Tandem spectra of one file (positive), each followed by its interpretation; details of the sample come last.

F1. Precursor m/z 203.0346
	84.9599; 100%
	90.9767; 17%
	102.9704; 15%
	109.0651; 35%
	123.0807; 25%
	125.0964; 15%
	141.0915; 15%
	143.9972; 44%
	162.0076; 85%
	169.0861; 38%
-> Likely calcium adduct ion: CaC5H11N2O4+. (p = 0.59). It comes off at 1.0 min.

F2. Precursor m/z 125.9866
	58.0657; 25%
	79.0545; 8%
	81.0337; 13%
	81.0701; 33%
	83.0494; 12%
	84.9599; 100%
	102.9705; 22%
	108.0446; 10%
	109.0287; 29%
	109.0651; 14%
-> No formula scored well. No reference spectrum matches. It comes off at 1.0 min.

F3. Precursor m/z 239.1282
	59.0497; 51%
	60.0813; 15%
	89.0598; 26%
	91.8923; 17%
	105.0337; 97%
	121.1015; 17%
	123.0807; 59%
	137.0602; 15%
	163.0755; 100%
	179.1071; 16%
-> Mass differences fit C2H4O2 to 179.1071. Ion C13H19O4+, likely [M+H]+ of C13H18O4; structure open. (p = 0.88). It comes off at 2.6 min.
Chance of each structure for C13H18O4 [M+H]+: 1-(2-hydroxypropoxy)propan-2-yl benzoate, CC(O)COCC(C)OC(=O)c1ccccc1 (0.13) | 2-(2-hydroxypropoxy)propyl benzoate, CC(O)COC(C)COC(=O)c1ccccc1 (0.04) | 1-(1-hydroxypropan-2-yloxy)propan-2-yl benzoate, CC(CO)OCC(C)OC(=O)c1ccccc1 (0.03) | something else (0.80)

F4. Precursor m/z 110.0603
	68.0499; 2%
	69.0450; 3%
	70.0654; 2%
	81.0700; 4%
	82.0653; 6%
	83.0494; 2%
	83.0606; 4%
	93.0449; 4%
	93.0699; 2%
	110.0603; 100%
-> Mass differences fit HCN to 83.0494, CO to 82.0653, C2H2O to 68.0499. The ion is C6H8NO+. It comes off at 2.1 min.

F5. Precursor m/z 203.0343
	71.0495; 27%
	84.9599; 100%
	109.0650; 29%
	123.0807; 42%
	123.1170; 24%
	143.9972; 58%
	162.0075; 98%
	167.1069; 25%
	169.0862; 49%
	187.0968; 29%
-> Likely calcium adduct ion: CaC5H11N2O4+. (p = 0.59). It comes off at 2.7 min.

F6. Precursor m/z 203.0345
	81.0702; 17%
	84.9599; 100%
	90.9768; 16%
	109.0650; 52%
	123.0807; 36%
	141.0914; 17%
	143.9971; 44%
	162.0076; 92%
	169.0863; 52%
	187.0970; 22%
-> Likely calcium adduct ion: CaC5H11N2O4+. (p = 0.59). It comes off at 2.1 min.

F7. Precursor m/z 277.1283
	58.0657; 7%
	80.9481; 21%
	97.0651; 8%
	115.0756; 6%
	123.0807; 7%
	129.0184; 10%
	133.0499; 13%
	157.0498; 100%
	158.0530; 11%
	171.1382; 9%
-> Likely Triethyl citrate, CCOC(=O)CC(O)(CC(=O)OCC)C(=O)OCC or a close isomer (C12H20O7, [M+H]+). (p = 0.90). It comes off at 2.7 min.
Chance of each structure for C12H20O7 [M+H]+: Triethyl citrate, CCOC(=O)CC(O)(CC(=O)OCC)C(=O)OCC (0.40) | something else (0.60)

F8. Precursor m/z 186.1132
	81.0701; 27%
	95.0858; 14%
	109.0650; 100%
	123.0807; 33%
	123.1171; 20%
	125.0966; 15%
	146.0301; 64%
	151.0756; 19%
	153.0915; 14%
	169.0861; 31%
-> Mass differences fit NH3 to 169.0861, H2O + NH3 to 151.0756. Ion C9H16NO3+, likely [M+NH4]+ of C9H12O3; structure open. (p = 0.86). It comes off at 1.7 min.

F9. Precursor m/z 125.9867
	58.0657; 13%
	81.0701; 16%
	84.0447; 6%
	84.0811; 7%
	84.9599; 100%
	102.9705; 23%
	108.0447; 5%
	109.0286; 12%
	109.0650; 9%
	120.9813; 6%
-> Likely calcium adduct ion: CaC3H4NO2+. (p = 0.65). It comes off at 2.3 min.

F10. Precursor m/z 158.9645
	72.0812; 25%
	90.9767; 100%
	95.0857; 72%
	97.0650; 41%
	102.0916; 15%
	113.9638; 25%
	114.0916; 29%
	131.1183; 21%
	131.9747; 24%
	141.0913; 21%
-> No formula scored well. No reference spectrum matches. It comes off at 1.9 min.

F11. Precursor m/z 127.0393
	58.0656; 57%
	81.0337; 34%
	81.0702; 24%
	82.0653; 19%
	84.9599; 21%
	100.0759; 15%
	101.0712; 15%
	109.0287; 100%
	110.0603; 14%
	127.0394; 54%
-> Mass differences fit H2O to 109.0287, CH2O2 to 81.0337. Tentative composition C6H7O3+. The call may need more than this one scan. It comes off at 1.3 min.

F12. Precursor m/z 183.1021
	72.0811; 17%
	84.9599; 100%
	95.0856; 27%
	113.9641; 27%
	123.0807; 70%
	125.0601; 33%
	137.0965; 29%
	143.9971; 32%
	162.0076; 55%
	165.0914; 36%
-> Mass differences fit H2O to 165.0914, CH2O2 to 137.0965. Ion C10H15O3+, likely [M+H]+ of C10H14O3; structure open. (p = 0.87). It comes off at 1.1 min.

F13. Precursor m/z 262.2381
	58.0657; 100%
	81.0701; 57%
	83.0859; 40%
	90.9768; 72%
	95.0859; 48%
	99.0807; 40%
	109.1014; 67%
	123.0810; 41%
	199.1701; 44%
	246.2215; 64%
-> Tentative composition C14H32NO3+. (p = 0.54). It comes off at 3.1 min.

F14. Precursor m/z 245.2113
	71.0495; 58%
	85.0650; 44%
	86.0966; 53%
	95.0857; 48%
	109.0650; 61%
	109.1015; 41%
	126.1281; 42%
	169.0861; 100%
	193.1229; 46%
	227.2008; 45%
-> Mass differences fit H2O to 227.2008. Low-mass fragments fit 85.0650 C5H9O+, 71.0495 C4H7O+. No formula scored well. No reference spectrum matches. It comes off at 3.0 min.

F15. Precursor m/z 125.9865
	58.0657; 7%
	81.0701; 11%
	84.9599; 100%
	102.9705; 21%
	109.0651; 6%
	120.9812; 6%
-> Likely calcium adduct ion: CaC3H4NO2+. (p = 0.65). It comes off at 3.0 min.

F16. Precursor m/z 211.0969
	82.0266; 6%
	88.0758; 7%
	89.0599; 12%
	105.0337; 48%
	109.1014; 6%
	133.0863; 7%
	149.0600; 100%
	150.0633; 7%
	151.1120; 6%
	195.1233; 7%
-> [M+H]+ of C11H14O4; best candidate, uncertain: 2-(2-Hydroxyethoxy)ethyl benzoate, O=C(OCCOCCO)c1ccccc1. (p = 0.52). It comes off at 2.0 min.
Chance of each structure for C11H14O4 [M+H]+: 2-(2-Hydroxyethoxy)ethyl benzoate, O=C(OCCOCCO)c1ccccc1 (0.52) | something else (0.48)

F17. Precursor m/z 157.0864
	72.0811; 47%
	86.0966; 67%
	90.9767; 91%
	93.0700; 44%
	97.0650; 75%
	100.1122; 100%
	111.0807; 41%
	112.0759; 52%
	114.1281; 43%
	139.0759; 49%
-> Mass differences fit H2O to 139.0759, CH2O2 to 111.0807, C2H4O2 to 97.0650, CH2O2 + H2O to 93.0700. Low-mass fragments fit 139.0759 C8H11O2+, 112.0759 C6H10NO+, 111.0807 C7H11O+, 97.0650 C6H9O+, 93.0700 C7H9+. No formula scored well. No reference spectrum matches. It comes off at 1.1 min.

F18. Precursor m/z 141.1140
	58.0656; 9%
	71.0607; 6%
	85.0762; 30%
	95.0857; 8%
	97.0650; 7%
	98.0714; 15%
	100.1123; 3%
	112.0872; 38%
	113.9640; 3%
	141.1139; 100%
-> Likely Methenamine, C1N2CN3CN1CN(C2)C3 or a close isomer (C6H12N4, [M+H]+). Class: Diazinanes. (p = 0.85). It comes off at 2.7 min.
Chance of each structure for C6H12N4 [M+H]+: Methenamine, C1N2CN3CN1CN(C2)C3 (0.42) | something else (0.58)

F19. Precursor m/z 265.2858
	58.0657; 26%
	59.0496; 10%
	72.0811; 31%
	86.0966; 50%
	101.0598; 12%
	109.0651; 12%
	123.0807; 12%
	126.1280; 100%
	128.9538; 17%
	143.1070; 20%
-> Low-mass fragments fit 59.0496 C3H7O+, 58.0657 C3H8N+. No formula scored well. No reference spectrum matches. It comes off at 2.8 min.

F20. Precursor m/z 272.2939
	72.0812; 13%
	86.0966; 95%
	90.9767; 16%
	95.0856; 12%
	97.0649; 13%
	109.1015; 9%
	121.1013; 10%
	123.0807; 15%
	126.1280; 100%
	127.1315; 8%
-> Low-mass fragments fit 86.0966 C5H12N+, 72.0812 C4H10N+. Possible markers: 86.0966 (leucine or isoleucine immonium). No formula scored well. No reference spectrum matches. It comes off at 3.0 min.

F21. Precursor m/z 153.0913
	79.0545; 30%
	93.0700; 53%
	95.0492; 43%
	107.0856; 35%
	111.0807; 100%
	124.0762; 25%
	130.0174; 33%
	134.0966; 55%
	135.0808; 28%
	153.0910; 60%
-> Mass differences fit H2O to 135.0808, C2H2O to 111.0807, CH2O2 to 107.0856, C2H4O2 to 93.0700. Low-mass fragments fit 111.0807 C7H11O+, 107.0856 C8H11+, 95.0492 C6H7O+, 93.0700 C7H9+, 79.0545 C6H7+. No formula scored well. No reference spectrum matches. It comes off at 2.0 min.

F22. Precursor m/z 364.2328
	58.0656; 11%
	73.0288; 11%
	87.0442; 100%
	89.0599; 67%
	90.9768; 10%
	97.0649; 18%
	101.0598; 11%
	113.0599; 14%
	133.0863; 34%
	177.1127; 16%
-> Tentative composition C15H35NNaO7+. Another ion of the same compound would help confirm this. (p = 0.59). It comes off at 2.8 min.

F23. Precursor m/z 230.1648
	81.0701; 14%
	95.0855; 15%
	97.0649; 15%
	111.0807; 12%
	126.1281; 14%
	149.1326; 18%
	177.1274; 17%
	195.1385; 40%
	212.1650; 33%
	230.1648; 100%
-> Low-mass fragments fit 149.1326 C11H17+, 126.1281 C8H16N+, 95.0855 C7H11+, 81.0701 C6H9+. No formula scored well. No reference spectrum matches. It comes off at 2.8 min.

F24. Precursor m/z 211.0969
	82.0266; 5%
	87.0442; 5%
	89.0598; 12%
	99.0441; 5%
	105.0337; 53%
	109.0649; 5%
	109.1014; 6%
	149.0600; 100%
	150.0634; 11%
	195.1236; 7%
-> [M+H]+ of C11H14O4, probably 2-(2-Hydroxyethoxy)ethyl benzoate, O=C(OCCOCCO)c1ccccc1. Class: Benzene and substituted derivatives. (p = 0.71). It comes off at 1.0 min.
Chance of each structure for C11H14O4 [M+H]+: 2-(2-Hydroxyethoxy)ethyl benzoate, O=C(OCCOCCO)c1ccccc1 (0.71) | something else (0.29)

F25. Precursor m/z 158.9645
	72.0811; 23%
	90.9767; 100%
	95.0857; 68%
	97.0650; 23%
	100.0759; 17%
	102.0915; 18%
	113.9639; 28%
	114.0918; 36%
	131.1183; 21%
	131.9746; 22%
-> No formula scored well. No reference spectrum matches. It comes off at 1.3 min.

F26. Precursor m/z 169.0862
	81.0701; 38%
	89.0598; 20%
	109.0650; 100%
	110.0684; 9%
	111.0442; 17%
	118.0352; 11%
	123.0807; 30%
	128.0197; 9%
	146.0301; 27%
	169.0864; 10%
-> Mass differences fit C2H4O2 to 109.0650. Ion C9H13O3+, likely [M+H]+ of C9H12O3; structure open. (p = 0.85). It comes off at 1.0 min.
Chance of each structure for C9H12O3 [M+H]+: 3,5-dimethyl-5-(2-oxopropyl)furan-2-one, CC(=O)CC1(C)C=C(C)C(=O)O1 (0.19) | 3-methyl-2-(3-oxobutyl)-2H-furan-5-one, CC(=O)CCC1OC(=O)C=C1C (0.08) | CC(=O)CCC1=C(C)COC1=O (in silico) (0.07) | CC(=O)CC1OC(=O)C(C)=C1C (in silico) (0.03) | something else (0.63)

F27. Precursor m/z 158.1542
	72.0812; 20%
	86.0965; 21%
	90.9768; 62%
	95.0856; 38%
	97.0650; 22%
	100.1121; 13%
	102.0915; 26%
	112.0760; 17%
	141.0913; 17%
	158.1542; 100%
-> Mass differences fit C4H8 to 102.0915. Tentative composition C9H20NO+. It comes off at 2.1 min.

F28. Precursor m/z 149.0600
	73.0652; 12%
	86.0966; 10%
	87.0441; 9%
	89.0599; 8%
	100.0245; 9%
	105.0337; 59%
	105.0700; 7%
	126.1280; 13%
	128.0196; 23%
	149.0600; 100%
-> Mass differences fit CO2 to 105.0700. Low-mass fragments fit 105.0700 C8H9+, 86.0966 C5H12N+, 73.0652 C4H9O+. Possible markers: 86.0966 (leucine or isoleucine immonium). No formula scored well. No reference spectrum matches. It comes off at 2.3 min.

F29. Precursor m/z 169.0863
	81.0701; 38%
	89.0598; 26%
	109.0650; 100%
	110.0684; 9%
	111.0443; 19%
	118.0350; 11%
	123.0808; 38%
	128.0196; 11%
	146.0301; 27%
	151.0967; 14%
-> Mass differences fit C2H4O2 to 109.0650. Ion C9H13O3+, likely [M+H]+ of C9H12O3; structure open. (p = 0.85). It comes off at 1.7 min.
Chance of each structure for C9H12O3 [M+H]+: 3,5-dimethyl-5-(2-oxopropyl)furan-2-one, CC(=O)CC1(C)C=C(C)C(=O)O1 (0.19) | 3-methyl-2-(3-oxobutyl)-2H-furan-5-one, CC(=O)CCC1OC(=O)C=C1C (0.08) | CC(=O)CCC1=C(C)COC1=O (in silico) (0.07) | CC(=O)CC1OC(=O)C(C)=C1C (in silico) (0.03) | something else (0.63)

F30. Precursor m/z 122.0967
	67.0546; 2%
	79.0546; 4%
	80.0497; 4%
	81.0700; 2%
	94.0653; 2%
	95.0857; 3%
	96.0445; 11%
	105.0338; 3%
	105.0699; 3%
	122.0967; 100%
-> Mass differences fit NH3 to 105.0699, HCN to 95.0857, C2H4 to 94.0653, C3H6 to 80.0497. The ion is C8H12N+. (p = 0.95). It comes off at 1.7 min.

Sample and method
Instrument: Q Exactive
Study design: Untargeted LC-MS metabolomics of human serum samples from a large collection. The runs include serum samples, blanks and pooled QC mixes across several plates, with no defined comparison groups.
Run details: run type: blank
Title: U19 T1000 Serum Untargeted Metabolomics
